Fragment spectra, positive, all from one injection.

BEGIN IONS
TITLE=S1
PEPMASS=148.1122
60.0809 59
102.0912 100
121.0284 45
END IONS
Best ion formula, uncertain: C10H14N+. Elutes at 5.4 min.

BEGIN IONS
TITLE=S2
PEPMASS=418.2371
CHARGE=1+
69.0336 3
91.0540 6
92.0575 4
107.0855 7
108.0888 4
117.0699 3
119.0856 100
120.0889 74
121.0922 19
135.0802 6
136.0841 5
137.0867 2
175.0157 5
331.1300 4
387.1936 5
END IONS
Fragments with one fitting formula: 135.0802 C9H11O+, 119.0856 C9H11+, 107.0855 C8H11+, 91.0540 C7H7+. No confident formula. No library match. Elutes at 6.6 min.

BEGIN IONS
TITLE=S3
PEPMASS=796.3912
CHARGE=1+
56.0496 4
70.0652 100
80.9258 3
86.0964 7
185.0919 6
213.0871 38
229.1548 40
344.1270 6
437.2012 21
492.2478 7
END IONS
Fragments with one fitting formula: 86.0964 C5H12N+, 70.0652 C4H8N+. No confident formula. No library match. Elutes at 5.0 min.

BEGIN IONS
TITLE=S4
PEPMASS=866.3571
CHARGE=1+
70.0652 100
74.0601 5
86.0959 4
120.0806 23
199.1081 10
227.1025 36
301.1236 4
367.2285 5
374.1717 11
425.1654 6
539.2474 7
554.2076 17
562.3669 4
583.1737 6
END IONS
Fragments with one fitting formula: 120.0806 C8H10N+, 74.0601 C3H8NO+, 70.0652 C4H8N+. No confident formula. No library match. Elutes at 4.8 min.

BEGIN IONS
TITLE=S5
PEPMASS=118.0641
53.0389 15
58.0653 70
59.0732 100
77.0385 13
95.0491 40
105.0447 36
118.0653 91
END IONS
Fragments with one fitting formula: 77.0385 C6H5+, 53.0389 C4H5+. No confident formula. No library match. Elutes at 6.2 min.

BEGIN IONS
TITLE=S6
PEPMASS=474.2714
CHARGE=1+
59.9809 5
69.0700 10 C5H9+
79.0277 7
81.0739 6
86.0965 100 C5H12N+
130.0651 25 C9H8N+
132.0810 17 C9H10N+
132.1018 80 C6H14NO2+
139.0102 7
139.0505 7 C6H7N2O2+
159.0921 21 C10H11N2+
169.0753 8 C11H9N2+
187.0865 16 C11H11N2O+
188.0716 13
205.0965 14 C11H13N2O2+
270.1236 28 C15H16N3O2+
298.1188 41 C16H16N3O3+
429.2089 9
END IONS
Best ion formula, uncertain: C24H36N5O5+. Confidence 0.58. Elutes at 4.8 min.

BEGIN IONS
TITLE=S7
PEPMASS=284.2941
50.9859 5
55.0545 17 C4H7+
58.0655 7 C3H8N+
69.0701 11 C5H9+
70.0653 10 C4H8N+
73.0284 10
75.9365 5
81.0697 8 C6H9+
83.0854 6 C6H11+
89.0595 8
95.0857 12 C7H11+
99.0441 46
116.9720 8
117.0545 18
210.8841 7
233.9000 16
261.8941 30
266.2841 100 C18H36N+
267.1426 9
284.2937 53 C18H38NO+ precursor
END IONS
Tentatively the lipid SPB 18:1;O (C18H37NO, [M+H]+). Confidence 0.58. Elutes at 6.7 min.

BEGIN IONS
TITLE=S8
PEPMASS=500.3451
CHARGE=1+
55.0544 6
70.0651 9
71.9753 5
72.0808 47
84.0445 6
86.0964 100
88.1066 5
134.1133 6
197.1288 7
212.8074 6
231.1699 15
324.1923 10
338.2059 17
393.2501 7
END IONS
Fragments with one fitting formula: 86.0964 C5H12N+, 84.0445 C4H6NO+, 72.0808 C4H10N+, 70.0651 C4H8N+, 55.0544 C4H7+. No confident formula. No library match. Elutes at 4.9 min.

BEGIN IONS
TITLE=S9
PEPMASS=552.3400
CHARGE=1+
55.0546 3
70.0652 100 C4H8N+
72.0808 37 C4H10N+
86.0966 5 C5H12N+
95.9211 4
229.1546 84 C11H21N2O3+
324.2685 3
END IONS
Ion C27H46N5O7+, likely [M+H]+ of C27H45N5O7; structure open. Confidence 0.90. Elutes at 5.1 min.

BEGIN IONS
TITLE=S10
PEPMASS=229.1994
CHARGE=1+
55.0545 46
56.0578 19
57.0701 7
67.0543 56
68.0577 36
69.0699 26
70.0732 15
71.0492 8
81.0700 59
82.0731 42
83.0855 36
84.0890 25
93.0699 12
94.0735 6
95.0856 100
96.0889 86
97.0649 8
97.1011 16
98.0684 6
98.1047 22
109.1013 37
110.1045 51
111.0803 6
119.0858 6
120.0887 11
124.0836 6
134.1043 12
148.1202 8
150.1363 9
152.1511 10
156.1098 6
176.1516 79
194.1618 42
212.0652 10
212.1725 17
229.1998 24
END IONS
Mass differences fit NH3 to 212.1725, H2O + NH3 to 194.1618. Fragments with one fitting formula: 97.1011 C7H13+, 83.0855 C6H11+, 69.0699 C5H9+, 57.0701 C4H9+, 55.0545 C4H7+. No confident formula. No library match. Elutes at 5.9 min.

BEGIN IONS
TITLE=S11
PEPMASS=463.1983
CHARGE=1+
70.0651 5 C4H8N+
84.0443 9 C4H6NO+
103.0536 6 C8H7+
120.0808 100 C8H10N+
125.0712 8 C6H9N2O+
130.0654 17 C9H8N+
132.0808 21 C9H10N+
140.8170 4
159.0918 16 C10H11N2+
166.0862 72 C9H12NO2+
169.0758 10 C11H9N2+
170.0599 8 C11H8NO+
187.0864 16 C11H11N2O+
225.1001 5
267.2951 4
270.1226 30
280.1074 7 C16H14N3O2+
298.1182 20 C16H16N3O3+
END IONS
[M+H]+ of C25H26N4O5; a weak lead is O=C1CCC(C(=O)NC(Cc2c[nH]c3ccccc23)C(=O)NC(Cc2ccccc2)C(=O)O)N1 or something close to it. Likely class: Carboxylic acids and derivatives. Confidence 0.54. Elutes at 4.9 min.
Structure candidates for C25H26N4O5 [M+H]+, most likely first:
  54% O=C1CCC(C(=O)NC(Cc2c[nH]c3ccccc23)C(=O)NC(Cc2ccccc2)C(=O)O)N1
  46% something else

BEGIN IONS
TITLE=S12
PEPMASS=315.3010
51.0014 4
55.0545 12 C4H7+
57.0701 16 C4H9+
58.0653 36 C3H8N+
67.0542 11 C5H7+
69.0699 38 C5H9+
70.0652 100 C4H8N+
71.0857 8 C5H11+
79.0543 10 C6H7+
81.0701 30 C6H9+
81.0739 5
83.0490 7 C5H7O+
88.0758 27 C4H10NO+
93.0700 18 C7H9+
95.0856 12 C7H11+
97.0648 13 C6H9O+
97.1011 17 C7H13+
107.0855 7 C8H11+
121.1013 48 C9H13+
131.0858 5 C10H11+
139.1119 54 C9H15O+
149.0602 8
157.1215 10 C9H17O2+
185.1181 6
203.0400 6
203.1278 80
259.1915 32
268.2630 86 C17H34NO+
297.2899 79 C18H37N2O+
298.2759 8
315.3002 22 C18H39N2O2+ precursor
END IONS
Ion C18H39N2O2+, likely [M+H]+ of C18H38N2O2; structure open. This scan alone may not settle the call. Confidence 0.84. Elutes at 6.3 min.

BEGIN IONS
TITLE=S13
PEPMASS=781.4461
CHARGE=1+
70.0652 100 C4H8N+
86.0964 32 C5H12N+
115.0864 6 C5H11N2O+
127.0867 13 C6H11N2O+
133.1224 3
155.0818 17 C7H11N2O2+
183.1490 15 C10H19N2O+
195.1493 8 C11H19N2O+
199.8151 4
213.1223 10
223.1430 5
229.1546 32 C11H21N2O3+
241.1176 9 C11H17N2O4+
268.1646 4
326.1713 6
383.1917 5
411.2202 5 C14H31N6O8+
439.2865 5 C17H39N6O7+
479.9127 4
496.3100 6
525.3038 8
535.2858 8
553.2936 25 C20H41N8O10+
679.0028 4
781.4375 7 C36H61N8O11+ precursor
END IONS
Ion C36H61N8O11+, likely [M+H]+ of C36H60N8O11; structure open. Confidence 0.81. Elutes at 4.9 min.

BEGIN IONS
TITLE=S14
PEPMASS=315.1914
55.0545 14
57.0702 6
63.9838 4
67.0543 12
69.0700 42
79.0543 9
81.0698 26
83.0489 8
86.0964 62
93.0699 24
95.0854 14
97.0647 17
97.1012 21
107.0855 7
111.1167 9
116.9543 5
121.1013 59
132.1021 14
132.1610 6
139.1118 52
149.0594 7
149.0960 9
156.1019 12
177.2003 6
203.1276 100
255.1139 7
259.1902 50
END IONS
Ranked ion formulas (unconfirmed): C15H27N2O5+, score 0.78. Top candidate: [M+H]+ of C15H26N2O5. Under C15H27N2O5+: fragments: 259.1902 C14H27O4+, 203.1276 C10H19O4+, 156.1019 C8H14NO2+, 149.0960 C10H13O+, 149.0594 C9H9O2+, 139.1118 C9H15O+, 132.1021 C6H14NO2+, 121.1013 C9H13+, 111.1167 C8H15+, 107.0855 C8H11+, 97.1012 C7H13+, 97.0647 C6H9O+, 95.0854 C7H11+, 93.0699 C7H9+, 86.0964 C5H12N+, 83.0489 C5H7O+, 81.0698 C6H9+, 79.0543 C6H7+, 69.0700 C5H9+, 67.0543 C5H7+, 57.0702 C4H9+, 55.0545 C4H7+. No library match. Elutes at 5.4 min.

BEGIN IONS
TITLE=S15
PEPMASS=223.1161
58.0654 13
73.0283 6
73.0648 10 C4H9O+
89.0595 9
91.0540 6 C7H7+
99.0443 10
120.0524 9
136.0477 9
148.0346 11 C9H8S+•
149.0232 6
151.0575 18 C9H11S+
157.1011 30 C12H13+
162.0495 20 C10H10S+•
163.0578 79 C10H11S+
172.1249 43 C13H16+•
175.0571 8 C11H11S+
176.0651 22 C11H12S+•
177.0732 63 C11H13S+
177.8111 5
205.1046 16 C13H17S+
223.1154 100 C13H19OS+ precursor
END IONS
Ion C13H19OS+, likely [M+H]+ of C13H18OS; structure open. Likely class: Thiophenols. Confidence 0.89. Elutes at 5.8 min.

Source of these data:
Species: Homo sapiens
Acquired on: Q Exactive
Treatment: before Trikafta
Clinical group: cystic fibrosis
Study: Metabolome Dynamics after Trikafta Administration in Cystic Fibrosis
